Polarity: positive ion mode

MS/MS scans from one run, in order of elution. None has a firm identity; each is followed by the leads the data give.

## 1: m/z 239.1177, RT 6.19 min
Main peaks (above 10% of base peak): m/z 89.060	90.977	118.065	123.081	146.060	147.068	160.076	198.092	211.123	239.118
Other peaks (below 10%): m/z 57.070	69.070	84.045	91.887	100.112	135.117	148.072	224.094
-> Best ion formula, uncertain: C15H15N2O+. This scan alone may not settle the call.
Assigned peaks: m/z 239.118 precursor; m/z 224.094 C14H12N2O+•; m/z 211.123 C14H15N2+ (CO lost); m/z 198.092 C13H12NO+ (C2H3N lost); m/z 160.076 C10H10NO+ (C5H5N lost); m/z 147.068 C9H9NO+•; m/z 146.060 C9H8NO+ (C6H7N lost); m/z 123.081 C8H11O+ (C7H4N2 lost); m/z 118.065 C8H8N+ (C7H7NO lost); m/z 84.045 C4H6NO+ (C11H9N lost); m/z 69.070 C5H9+ (C10H6N2O lost); m/z 57.070 C4H9+ (C11H6N2O lost)

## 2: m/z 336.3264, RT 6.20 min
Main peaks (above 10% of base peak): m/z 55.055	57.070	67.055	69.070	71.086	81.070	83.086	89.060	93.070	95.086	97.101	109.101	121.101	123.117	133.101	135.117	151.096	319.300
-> The ion is C22H42NO+.
Assigned peaks: m/z 319.300 C22H39O+ (NH3 lost); m/z 135.117 C10H15+; m/z 133.101 C10H13+; m/z 123.117 C9H15+; m/z 121.101 C9H13+; m/z 109.101 C8H13+; m/z 97.101 C7H13+; m/z 95.086 C7H11+; m/z 93.070 C7H9+; m/z 83.086 C6H11+; m/z 81.070 C6H9+; m/z 71.086 C5H11+; m/z 69.070 C5H9+; m/z 67.055 C5H7+; m/z 57.070 C4H9+; m/z 55.055 C4H7+

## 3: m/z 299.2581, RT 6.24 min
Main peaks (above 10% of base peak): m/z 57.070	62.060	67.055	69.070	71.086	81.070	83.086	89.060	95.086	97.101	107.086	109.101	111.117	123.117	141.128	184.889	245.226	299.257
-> The ion is C18H35O3+.
Assigned peaks: m/z 299.257 precursor; m/z 245.226 C18H29+ (3 H2O lost); m/z 141.128 C9H17O+ (C9H18O2 lost); m/z 123.117 C9H15+ (C9H20O3 lost); m/z 111.117 C8H15+ (C10H20O3 lost); m/z 109.101 C8H13+ (C10H22O3 lost); m/z 107.086 C8H11+ (C10H24O3 lost); m/z 97.101 C7H13+; m/z 95.086 C7H11+; m/z 83.086 C6H11+; m/z 81.070 C6H9+; m/z 71.086 C5H11+; m/z 69.070 C5H9+; m/z 67.055 C5H7+; m/z 57.070 C4H9+
Possible structures for C18H34O3 [M+H]+ (probability): 10-Oxooctadecanoic acid, CCCCCCCCC(=O)CCCCCCCCC(=O)O (0.12); FA 18:1+1O, CCCCCCCCC1OC1CCCCCCCC(=O)O (0.07); something else (0.81)

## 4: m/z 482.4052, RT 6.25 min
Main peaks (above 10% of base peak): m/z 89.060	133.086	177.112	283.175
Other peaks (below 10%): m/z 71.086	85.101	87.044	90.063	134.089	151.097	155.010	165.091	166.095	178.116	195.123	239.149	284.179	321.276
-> Likely formula C25H52O7 ([M+NH4]+, ion C25H56NO7+). Likely class: Organooxygen compounds.
Assigned peaks: m/z 283.175 C12H27O7+ (C13H29N lost)
Possible structures for C25H52O7 [M+NH4]+ (probability): CCCCCCCCCCCCCOCCOCCOCCOCCOCCOCCO (0.27); CCCCCCCCCCCC(C)OCCOCCOCCOCCOCCOCCO (in silico) (0.08); something else (0.65)

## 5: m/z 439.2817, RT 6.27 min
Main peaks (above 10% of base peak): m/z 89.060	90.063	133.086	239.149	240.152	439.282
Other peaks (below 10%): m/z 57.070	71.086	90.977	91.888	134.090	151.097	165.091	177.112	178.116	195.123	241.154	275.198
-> Best ion formula, uncertain: C26H40NaO4+. This ion alone may not settle the call.
Assigned peaks: m/z 439.282 precursor; m/z 151.097 C6H15O4+

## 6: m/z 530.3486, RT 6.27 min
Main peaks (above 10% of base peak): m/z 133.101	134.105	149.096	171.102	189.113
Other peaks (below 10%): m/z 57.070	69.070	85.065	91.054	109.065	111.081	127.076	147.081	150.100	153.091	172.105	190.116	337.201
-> Likely formula C31H44O6 ([M+NH4]+, ion C31H48NO6+). Likely class: Benzene and substituted derivatives.
Assigned peaks: m/z 189.113 C9H17O4+; m/z 171.102 C9H15O3+; m/z 153.091 C9H13O2+; m/z 149.096 C10H13O+; m/z 133.101 C10H13+; m/z 111.081 C7H11O+; m/z 91.054 C7H7+; m/z 85.065 C5H9O+

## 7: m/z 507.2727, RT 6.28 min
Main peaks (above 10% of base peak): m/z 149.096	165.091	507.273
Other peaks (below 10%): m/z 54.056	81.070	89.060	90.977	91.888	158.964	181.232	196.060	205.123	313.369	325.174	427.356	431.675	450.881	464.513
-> Likely CCCc1ccc(C2OC(C(O)CO)C3OC(c4ccc(CCC)cc4)OC(CCC)C3O2)cc1 (C29H40O6, [M+Na]+). This ion alone may not settle the call.
Assigned peaks: m/z 507.273 precursor; m/z 205.123 C13H17O2+; m/z 165.091 C10H13O2+; m/z 149.096 C10H13O+; m/z 81.070 C6H9+

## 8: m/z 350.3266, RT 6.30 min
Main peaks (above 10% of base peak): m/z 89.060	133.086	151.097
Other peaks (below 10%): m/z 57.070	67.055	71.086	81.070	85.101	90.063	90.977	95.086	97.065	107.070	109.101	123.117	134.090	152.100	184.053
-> [M+NH4]+ of C19H40O4; a weak lead is 2-[2-(2-tridecoxyethoxy)ethoxy]ethanol, CCCCCCCCCCCCCOCCOCCOCCO or something close to it.
Assigned peaks: m/z 151.097 C6H15O4+ (C13H29N lost); m/z 107.070 C4H11O3+; m/z 71.086 C5H11+
Possible structures for C19H40O4 [M+NH4]+ (probability): 2-[2-(2-tridecoxyethoxy)ethoxy]ethanol, CCCCCCCCCCCCCOCCOCCOCCO (0.50); 2-[2-(2-tridecan-2-yloxyethoxy)ethoxy]ethanol, CCCCCCCCCCCC(C)OCCOCCOCCO (0.09); something else (0.41)

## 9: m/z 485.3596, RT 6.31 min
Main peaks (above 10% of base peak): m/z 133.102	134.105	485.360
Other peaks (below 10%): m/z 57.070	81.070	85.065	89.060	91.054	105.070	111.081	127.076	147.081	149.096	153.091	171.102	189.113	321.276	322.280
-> Likely formula C29H50O4 ([M+Na]+, ion C29H50NaO4+). This ion alone may not settle the call.
Assigned peaks: m/z 485.360 precursor; m/z 321.276 C19H38NaO2+ (C10H12O2 lost); m/z 149.096 C10H13O+; m/z 133.102 C10H13+; m/z 91.054 C7H7+

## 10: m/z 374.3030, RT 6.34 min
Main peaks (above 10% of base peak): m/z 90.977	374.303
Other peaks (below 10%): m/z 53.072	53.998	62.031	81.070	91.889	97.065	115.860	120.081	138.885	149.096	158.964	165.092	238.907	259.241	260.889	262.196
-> The ion is C22H41NNaO2+. This ion alone may not settle the call.

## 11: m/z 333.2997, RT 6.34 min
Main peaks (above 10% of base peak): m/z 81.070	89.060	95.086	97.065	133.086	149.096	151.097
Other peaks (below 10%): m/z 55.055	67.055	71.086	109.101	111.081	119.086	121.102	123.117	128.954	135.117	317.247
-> Likely formula C19H40O4 ([M+H]+, ion C19H41O4+).
Assigned peaks: m/z 151.097 C6H15O4+ (C13H26 lost); m/z 135.117 C10H15+ (C9H26O4 lost); m/z 123.117 C9H15+; m/z 121.102 C9H13+; m/z 119.086 C9H11+; m/z 111.081 C7H11O+; m/z 109.101 C8H13+; m/z 97.065 C6H9O+; m/z 95.086 C7H11+; m/z 81.070 C6H9+; m/z 71.086 C5H11+; m/z 67.055 C5H7+; m/z 55.055 C4H7+
Possible structures for C19H40O4 [M+H]+ (probability): 2-[2-(2-tridecoxyethoxy)ethoxy]ethanol, CCCCCCCCCCCCCOCCOCCOCCO (0.49); 2-[2-[2-(11-methyldodecoxy)ethoxy]ethoxy]ethanol, CC(C)CCCCCCCCCCOCCOCCOCCO (0.03); something else (0.48)

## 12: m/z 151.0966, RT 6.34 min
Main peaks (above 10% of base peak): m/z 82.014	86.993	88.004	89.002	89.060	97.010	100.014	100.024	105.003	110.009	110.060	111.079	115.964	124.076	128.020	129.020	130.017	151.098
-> The ion is C6H15O4+. Possibly formed in the source. Much of the strong signal is not assigned to this ion.

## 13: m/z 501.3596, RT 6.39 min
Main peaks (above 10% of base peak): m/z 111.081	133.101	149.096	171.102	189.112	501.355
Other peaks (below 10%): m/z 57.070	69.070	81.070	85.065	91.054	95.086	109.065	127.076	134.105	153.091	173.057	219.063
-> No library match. Formula: undetermined. Fragments with one fitting formula: 171.102 C9H15O3+, 153.091 C9H13O2+, 149.096 C10H13O+, 133.101 C10H13+, 127.076 C7H11O2+, 111.081 C7H11O+, 91.054 C7H7+, 85.065 C5H9O+.

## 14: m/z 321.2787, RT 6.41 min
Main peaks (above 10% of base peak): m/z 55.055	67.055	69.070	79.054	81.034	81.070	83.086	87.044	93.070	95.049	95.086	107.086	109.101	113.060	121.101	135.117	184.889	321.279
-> Likely formula C21H36O2 ([M+H]+, ion C21H37O2+).
Assigned peaks: m/z 321.279 precursor; m/z 135.117 C10H15+ (C11H22O2 lost); m/z 121.101 C9H13+; m/z 113.060 C6H9O2+; m/z 109.101 C8H13+; m/z 107.086 C8H11+; m/z 95.086 C7H11+; m/z 95.049 C6H7O+; m/z 93.070 C7H9+; m/z 87.044 C4H7O2+; m/z 83.086 C6H11+; m/z 81.070 C6H9+; m/z 81.034 C5H5O+; m/z 79.054 C6H7+; m/z 69.070 C5H9+; m/z 67.055 C5H7+; m/z 55.055 C4H7+

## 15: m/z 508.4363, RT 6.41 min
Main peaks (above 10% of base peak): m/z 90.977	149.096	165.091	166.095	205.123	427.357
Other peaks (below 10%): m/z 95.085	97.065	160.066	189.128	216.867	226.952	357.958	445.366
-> Best ion formula, uncertain: C31H58NO4+. This scan alone may not settle the call.
Assigned peaks: m/z 427.357 C29H47O2+ (C2H11NO2 lost); m/z 205.123 C13H17O2+; m/z 189.128 C13H17O+; m/z 165.091 C10H13O2+; m/z 149.096 C10H13O+; m/z 97.065 C6H9O+; m/z 95.085 C7H11+

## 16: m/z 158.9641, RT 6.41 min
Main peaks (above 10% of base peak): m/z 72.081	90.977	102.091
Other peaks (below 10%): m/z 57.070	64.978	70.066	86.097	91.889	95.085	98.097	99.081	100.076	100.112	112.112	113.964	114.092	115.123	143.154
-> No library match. Formula: undetermined.

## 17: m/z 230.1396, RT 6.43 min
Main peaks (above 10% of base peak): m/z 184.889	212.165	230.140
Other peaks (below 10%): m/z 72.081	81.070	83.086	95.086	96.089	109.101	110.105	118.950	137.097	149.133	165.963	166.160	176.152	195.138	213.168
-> Best ion formula, uncertain: C11H20NO4+. This spectrum alone may not be enough to confirm it.

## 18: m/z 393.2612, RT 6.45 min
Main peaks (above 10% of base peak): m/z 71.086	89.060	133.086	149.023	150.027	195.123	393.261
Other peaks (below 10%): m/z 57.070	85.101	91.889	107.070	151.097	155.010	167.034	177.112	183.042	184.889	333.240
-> Likely formula C21H38O5 ([M+Na]+, ion C21H38NaO5+).
Assigned peaks: m/z 393.261 precursor; m/z 195.123 C8H19O5+ (C13H19Na lost); m/z 151.097 C6H15O4+; m/z 107.070 C4H11O3+; m/z 71.086 C5H11+; m/z 57.070 C4H9+

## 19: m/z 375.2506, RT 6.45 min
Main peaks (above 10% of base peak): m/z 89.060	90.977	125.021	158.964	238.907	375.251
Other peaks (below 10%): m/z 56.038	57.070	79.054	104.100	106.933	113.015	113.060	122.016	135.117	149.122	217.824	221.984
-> Best ion formula, uncertain: C21H36NaO4+.

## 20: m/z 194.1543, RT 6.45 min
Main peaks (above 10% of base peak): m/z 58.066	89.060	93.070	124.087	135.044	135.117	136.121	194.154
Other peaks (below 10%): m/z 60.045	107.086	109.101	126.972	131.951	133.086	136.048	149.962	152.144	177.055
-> Best ion formula, uncertain: C12H20NO+. This spectrum alone may not be enough to confirm it.
Assigned peaks: m/z 194.154 precursor; m/z 152.144 C10H18N+ (C2H2O lost); m/z 135.117 C10H15+ (C2H5NO lost); m/z 109.101 C8H13+ (C4H7NO lost); m/z 107.086 C8H11+ (C4H9NO lost); m/z 93.070 C7H9+ (C5H11NO lost); m/z 60.045 C2H6NO+ (C10H14 lost); m/z 58.066 C3H8N+ (C9H12O lost)

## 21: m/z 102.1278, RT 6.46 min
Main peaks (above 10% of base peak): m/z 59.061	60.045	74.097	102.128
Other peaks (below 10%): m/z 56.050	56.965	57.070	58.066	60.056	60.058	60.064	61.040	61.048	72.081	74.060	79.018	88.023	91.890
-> The ion is C6H16N+. Much of the strong signal is not assigned to this ion.

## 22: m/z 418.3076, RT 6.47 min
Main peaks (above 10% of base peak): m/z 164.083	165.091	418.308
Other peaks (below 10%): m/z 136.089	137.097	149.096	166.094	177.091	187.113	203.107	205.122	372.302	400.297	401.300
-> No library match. Candidate ion formulas, none certain: C24H40N3O3+, score 0.59. If right, neutral C24H39N3O3, [M+H]+. If C24H40N3O3+: fragment formulas: 400.297 C24H38N3O2+, 205.122 C13H17O2+, 165.091 C10H13O2+.

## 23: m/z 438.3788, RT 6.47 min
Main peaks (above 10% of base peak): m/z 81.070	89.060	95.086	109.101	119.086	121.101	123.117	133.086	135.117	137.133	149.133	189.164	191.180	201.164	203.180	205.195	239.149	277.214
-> Likely formula C23H48O6 ([M+NH4]+, ion C23H52NO6+). This scan alone may not settle the call.
Assigned peaks: m/z 239.149 C10H23O6+ (C13H29N lost); m/z 205.195 C15H25+; m/z 203.180 C15H23+; m/z 201.164 C15H21+; m/z 191.180 C14H23+; m/z 189.164 C14H21+; m/z 149.133 C11H17+; m/z 137.133 C10H17+; m/z 135.117 C10H15+; m/z 123.117 C9H15+; m/z 121.101 C9H13+; m/z 119.086 C9H11+; m/z 109.101 C8H13+; m/z 95.086 C7H11+; m/z 81.070 C6H9+
Possible structures for C23H48O6 [M+NH4]+ (probability): 2-[2-[2-[2-(2-tridecoxyethoxy)ethoxy]ethoxy]ethoxy]ethanol, CCCCCCCCCCCCCOCCOCCOCCOCCOCCO (0.17); CCCCCCCCCCCC(C)OCCOCCOCCOCCOCCO (in silico) (0.04); something else (0.79)

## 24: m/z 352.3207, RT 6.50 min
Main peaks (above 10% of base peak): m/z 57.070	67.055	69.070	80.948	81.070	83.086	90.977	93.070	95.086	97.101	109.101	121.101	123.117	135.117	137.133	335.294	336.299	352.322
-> Likely formula C22H38O2 ([M+NH4]+, ion C22H42NO2+). Likely class: Fatty Acyls.
Assigned peaks: m/z 352.322 precursor; m/z 335.294 C22H39O2+ (NH3 lost); m/z 137.133 C10H17+; m/z 135.117 C10H15+; m/z 123.117 C9H15+; m/z 121.101 C9H13+; m/z 109.101 C8H13+; m/z 97.101 C7H13+; m/z 95.086 C7H11+; m/z 93.070 C7H9+; m/z 83.086 C6H11+; m/z 81.070 C6H9+; m/z 69.070 C5H9+; m/z 67.055 C5H7+; m/z 57.070 C4H9+

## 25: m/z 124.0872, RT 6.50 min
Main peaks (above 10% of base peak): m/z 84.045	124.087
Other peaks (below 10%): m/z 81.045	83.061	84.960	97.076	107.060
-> Best ion formula, uncertain: C6H10N3+.
